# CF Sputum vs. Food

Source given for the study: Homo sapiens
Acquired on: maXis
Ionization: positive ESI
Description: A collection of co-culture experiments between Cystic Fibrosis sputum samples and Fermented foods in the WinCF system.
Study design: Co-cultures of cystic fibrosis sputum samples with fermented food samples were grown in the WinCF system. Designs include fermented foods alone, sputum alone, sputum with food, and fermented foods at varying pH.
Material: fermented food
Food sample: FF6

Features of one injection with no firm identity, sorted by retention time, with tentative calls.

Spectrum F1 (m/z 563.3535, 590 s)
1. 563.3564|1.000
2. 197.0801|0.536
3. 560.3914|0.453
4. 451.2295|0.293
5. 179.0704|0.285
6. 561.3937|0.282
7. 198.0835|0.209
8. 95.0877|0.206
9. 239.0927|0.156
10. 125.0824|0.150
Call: By mass alone: 125.0824 C5H9N4+.

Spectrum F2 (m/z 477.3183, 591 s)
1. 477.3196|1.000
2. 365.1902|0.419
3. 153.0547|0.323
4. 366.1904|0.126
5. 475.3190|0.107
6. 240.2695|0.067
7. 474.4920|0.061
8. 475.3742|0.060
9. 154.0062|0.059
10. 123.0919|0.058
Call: By mass alone: 123.0919 C7H11N2+.

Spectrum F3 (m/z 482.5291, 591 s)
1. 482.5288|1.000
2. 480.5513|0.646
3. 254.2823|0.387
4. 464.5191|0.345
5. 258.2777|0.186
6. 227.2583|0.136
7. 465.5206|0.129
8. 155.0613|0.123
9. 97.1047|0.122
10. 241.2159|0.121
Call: Ion formula probably C32H68NO+. A better scan would help confirm this.

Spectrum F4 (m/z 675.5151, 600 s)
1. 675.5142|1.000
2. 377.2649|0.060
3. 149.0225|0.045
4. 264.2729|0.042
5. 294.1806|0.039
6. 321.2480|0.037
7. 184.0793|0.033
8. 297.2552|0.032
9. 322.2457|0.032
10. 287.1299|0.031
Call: Ion formula probably C39H72NaO7+. This ion alone may not settle the call.

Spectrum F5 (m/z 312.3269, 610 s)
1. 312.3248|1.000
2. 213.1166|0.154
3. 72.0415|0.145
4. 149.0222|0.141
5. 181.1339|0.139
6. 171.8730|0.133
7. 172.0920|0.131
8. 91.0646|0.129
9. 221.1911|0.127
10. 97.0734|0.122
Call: Ion formula probably C20H42NO+. A better scan would help confirm this. Some main peaks are unassigned, so the spectrum may be mixed.

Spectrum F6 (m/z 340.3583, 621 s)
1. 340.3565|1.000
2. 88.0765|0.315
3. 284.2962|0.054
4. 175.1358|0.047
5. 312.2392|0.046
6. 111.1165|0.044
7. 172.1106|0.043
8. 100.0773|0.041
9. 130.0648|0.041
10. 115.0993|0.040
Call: Ion formula probably C22H46NO+. A better scan would help confirm this.

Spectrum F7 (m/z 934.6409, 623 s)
1. 527.3003|1.000 (C31H43O7+)
2. 693.3633|0.917 (C40H53O10+)
3. 637.3043|0.861 (C36H45O10+)
4. 581.2353|0.724
5. 749.4243|0.664 (C44H61O10+)
6. 471.2363|0.626 (C27H35O7+)
7. 528.3022|0.466
8. 694.3620|0.409 (C39H52NO10+)
9. 731.4120|0.359
10. 619.2882|0.356
Call: Ion formula probably C56H88NO10+. Confidence 0.48.

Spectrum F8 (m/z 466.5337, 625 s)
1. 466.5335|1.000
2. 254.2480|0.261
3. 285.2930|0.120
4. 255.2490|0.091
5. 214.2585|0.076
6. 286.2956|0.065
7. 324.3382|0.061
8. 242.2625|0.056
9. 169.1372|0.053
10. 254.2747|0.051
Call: Not annotated.
